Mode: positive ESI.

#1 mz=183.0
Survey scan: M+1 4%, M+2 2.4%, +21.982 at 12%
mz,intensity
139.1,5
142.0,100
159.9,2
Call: Likely inorganic or metal-containing ion. A better scan would help confirm this. Estimated probability 0.78. Retention time: 1.0 min. CE 35.

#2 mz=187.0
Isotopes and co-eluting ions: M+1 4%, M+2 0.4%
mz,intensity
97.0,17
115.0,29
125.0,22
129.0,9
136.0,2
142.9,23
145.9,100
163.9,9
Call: Likely inorganic or metal-containing ion. A better scan would help confirm this. Estimated probability 0.78. Retention time: 1.0 min. CE 35.

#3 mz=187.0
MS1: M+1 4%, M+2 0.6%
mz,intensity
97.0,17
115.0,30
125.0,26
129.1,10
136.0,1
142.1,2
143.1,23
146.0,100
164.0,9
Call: Likely inorganic or metal-containing ion. A better scan would help confirm this. Estimated probability 0.78. Retention time: 1.0 min. CE 35.

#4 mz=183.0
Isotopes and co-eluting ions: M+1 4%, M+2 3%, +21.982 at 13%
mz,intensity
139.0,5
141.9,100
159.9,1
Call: Likely inorganic or metal-containing ion. A better scan would help confirm this. Estimated probability 0.78. Retention time: 1.1 min. CE 35.

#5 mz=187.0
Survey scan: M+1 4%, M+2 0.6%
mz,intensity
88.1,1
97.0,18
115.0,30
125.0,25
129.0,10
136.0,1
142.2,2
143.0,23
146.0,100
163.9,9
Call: Likely inorganic or metal-containing ion. A better scan would help confirm this. Estimated probability 0.78. Retention time: 1.1 min. CE 35.

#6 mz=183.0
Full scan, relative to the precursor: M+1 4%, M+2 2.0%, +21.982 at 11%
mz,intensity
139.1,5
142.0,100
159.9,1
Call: Likely inorganic or metal-containing ion. A better scan would help confirm this. Estimated probability 0.78. Retention time: 1.1 min. CE 35.

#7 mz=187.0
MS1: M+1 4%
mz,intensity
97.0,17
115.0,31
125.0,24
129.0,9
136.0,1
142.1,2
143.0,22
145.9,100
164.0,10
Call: Likely inorganic or metal-containing ion. A better scan would help confirm this. Estimated probability 0.78. Retention time: 1.1 min. CE 35.

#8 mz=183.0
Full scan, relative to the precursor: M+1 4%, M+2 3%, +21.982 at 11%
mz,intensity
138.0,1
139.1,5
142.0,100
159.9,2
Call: Likely inorganic or metal-containing ion. Estimated probability 0.65. Retention time: 1.1 min. CE 35.

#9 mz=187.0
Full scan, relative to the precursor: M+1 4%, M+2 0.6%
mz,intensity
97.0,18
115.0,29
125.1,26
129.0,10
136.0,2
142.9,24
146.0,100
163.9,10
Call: Likely inorganic or metal-containing ion. A better scan would help confirm this. Estimated probability 0.78. Retention time: 1.2 min. CE 35.

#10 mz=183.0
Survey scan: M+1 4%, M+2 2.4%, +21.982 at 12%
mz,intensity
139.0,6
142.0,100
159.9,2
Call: Likely inorganic or metal-containing ion. A better scan would help confirm this. Estimated probability 0.78. Retention time: 1.2 min. CE 35.

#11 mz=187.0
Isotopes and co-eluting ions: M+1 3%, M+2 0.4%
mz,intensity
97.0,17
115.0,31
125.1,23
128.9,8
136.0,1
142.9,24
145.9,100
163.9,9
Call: Likely inorganic or metal-containing ion. A better scan would help confirm this. Estimated probability 0.78. Retention time: 1.2 min. CE 35.

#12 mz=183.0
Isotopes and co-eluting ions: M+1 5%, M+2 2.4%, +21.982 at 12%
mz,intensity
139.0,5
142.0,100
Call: Likely inorganic or metal-containing ion. A better scan would help confirm this. Estimated probability 0.78. Retention time: 1.2 min. CE 35.

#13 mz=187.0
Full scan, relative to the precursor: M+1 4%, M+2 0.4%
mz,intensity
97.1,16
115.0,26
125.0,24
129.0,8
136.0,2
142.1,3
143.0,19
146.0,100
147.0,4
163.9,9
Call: Likely inorganic or metal-containing ion. A better scan would help confirm this. Estimated probability 0.78. Retention time: 1.2 min. CE 35.

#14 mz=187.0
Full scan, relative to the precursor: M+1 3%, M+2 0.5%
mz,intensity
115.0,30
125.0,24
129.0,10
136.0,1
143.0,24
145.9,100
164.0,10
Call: Likely inorganic or metal-containing ion. A better scan would help confirm this. Estimated probability 0.78. Retention time: 1.3 min. CE 35.

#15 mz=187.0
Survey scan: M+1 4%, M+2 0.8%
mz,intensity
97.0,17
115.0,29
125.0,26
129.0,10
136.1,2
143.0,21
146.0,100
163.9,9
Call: Likely inorganic or metal-containing ion. A better scan would help confirm this. Estimated probability 0.78. Retention time: 1.3 min. CE 35.

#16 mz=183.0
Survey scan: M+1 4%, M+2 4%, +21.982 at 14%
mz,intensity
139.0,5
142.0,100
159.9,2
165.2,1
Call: Likely inorganic or metal-containing ion. Estimated probability 0.65. Retention time: 1.4 min. CE 35.

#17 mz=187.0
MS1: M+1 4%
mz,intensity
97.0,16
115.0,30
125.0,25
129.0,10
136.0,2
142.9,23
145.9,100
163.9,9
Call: Likely inorganic or metal-containing ion. A better scan would help confirm this. Estimated probability 0.78. Retention time: 1.4 min. CE 35.

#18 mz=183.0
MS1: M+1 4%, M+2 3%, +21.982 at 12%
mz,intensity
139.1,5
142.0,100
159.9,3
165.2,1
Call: Likely inorganic or metal-containing ion. Estimated probability 0.65. Retention time: 1.4 min. CE 35.

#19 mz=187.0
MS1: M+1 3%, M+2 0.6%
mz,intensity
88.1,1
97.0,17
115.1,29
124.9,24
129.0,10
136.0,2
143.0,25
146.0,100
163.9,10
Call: Likely inorganic or metal-containing ion. Estimated probability 0.65. Retention time: 1.4 min. CE 35.

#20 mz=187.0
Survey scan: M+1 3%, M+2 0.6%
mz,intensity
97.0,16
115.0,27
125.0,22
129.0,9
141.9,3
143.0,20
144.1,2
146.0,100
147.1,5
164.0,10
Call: Likely inorganic or metal-containing ion. A better scan would help confirm this. Estimated probability 0.78. Retention time: 1.5 min. CE 35.

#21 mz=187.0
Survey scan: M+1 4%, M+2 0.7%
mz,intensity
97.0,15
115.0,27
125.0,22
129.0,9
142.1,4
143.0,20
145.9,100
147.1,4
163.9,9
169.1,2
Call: Likely inorganic or metal-containing ion. A better scan would help confirm this. Estimated probability 0.78. Retention time: 1.5 min. CE 35.

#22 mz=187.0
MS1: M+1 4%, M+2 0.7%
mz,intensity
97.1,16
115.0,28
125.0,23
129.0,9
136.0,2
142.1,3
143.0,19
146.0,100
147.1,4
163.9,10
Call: Likely inorganic or metal-containing ion. A better scan would help confirm this. Estimated probability 0.78. Retention time: 1.6 min. CE 35.

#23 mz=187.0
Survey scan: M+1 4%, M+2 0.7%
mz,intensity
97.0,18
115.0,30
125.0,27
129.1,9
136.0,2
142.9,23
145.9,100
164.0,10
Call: Likely inorganic or metal-containing ion. Estimated probability 0.65. Retention time: 1.6 min. CE 35.

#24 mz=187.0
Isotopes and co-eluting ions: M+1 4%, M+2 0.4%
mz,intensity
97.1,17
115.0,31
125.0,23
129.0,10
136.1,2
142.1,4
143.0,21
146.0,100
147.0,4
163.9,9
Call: Likely inorganic or metal-containing ion. A better scan would help confirm this. Estimated probability 0.78. Retention time: 1.6 min. CE 35.

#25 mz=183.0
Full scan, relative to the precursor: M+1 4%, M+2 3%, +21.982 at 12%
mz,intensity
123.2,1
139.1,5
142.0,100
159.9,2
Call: Likely inorganic or metal-containing ion. Estimated probability 0.65. Retention time: 1.7 min. CE 35.

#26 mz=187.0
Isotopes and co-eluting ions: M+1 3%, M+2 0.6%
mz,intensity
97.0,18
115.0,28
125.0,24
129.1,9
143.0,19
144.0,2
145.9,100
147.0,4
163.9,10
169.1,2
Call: Likely inorganic or metal-containing ion. A better scan would help confirm this. Estimated probability 0.78. Retention time: 1.7 min. CE 35.

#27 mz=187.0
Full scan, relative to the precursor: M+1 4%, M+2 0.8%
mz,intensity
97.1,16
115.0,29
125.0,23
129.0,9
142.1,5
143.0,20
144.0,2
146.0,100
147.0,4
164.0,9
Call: Likely inorganic or metal-containing ion. A better scan would help confirm this. Estimated probability 0.78. Retention time: 1.7 min. CE 35.

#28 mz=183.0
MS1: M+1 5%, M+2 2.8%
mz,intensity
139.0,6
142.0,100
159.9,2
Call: Likely inorganic or metal-containing ion. A better scan would help confirm this. Estimated probability 0.78. Retention time: 1.7 min. CE 35.

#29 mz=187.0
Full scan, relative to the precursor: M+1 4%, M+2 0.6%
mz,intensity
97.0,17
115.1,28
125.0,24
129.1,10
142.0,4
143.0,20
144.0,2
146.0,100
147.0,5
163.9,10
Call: Likely inorganic or metal-containing ion. A better scan would help confirm this. Estimated probability 0.78. Retention time: 1.8 min. CE 35.

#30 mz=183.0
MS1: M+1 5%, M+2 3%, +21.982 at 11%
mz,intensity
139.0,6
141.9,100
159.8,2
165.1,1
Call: Likely inorganic or metal-containing ion. Estimated probability 0.65. Retention time: 1.8 min. CE 35.

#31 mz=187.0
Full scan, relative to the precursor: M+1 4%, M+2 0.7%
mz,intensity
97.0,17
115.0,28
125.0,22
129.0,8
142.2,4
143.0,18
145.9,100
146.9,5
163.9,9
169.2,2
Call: Likely inorganic or metal-containing ion. A better scan would help confirm this. Estimated probability 0.78. Retention time: 1.8 min. CE 35.

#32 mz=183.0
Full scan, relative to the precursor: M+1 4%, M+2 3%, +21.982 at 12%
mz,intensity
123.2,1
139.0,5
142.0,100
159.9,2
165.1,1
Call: Likely inorganic or metal-containing ion. A better scan would help confirm this. Estimated probability 0.78. Retention time: 1.8 min. CE 35.

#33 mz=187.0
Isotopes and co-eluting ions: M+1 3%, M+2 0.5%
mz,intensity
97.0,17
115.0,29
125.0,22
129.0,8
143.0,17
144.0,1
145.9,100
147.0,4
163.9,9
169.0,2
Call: Likely inorganic or metal-containing ion. A better scan would help confirm this. Estimated probability 0.78. Retention time: 1.8 min. CE 35.

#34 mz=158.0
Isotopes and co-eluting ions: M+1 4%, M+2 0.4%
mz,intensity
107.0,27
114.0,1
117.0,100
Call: Likely inorganic or metal-containing ion. A better scan would help confirm this. Estimated probability 0.78. Retention time: 1.8 min. CE 35.

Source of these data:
Listed for the study as a whole: Physcomitrium patens, blank sample
Mass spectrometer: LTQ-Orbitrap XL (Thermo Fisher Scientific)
Run details: organism: Physcomitrium patens; strain: Gransden; tissue: gametophore; treatment: 18O treatment
Data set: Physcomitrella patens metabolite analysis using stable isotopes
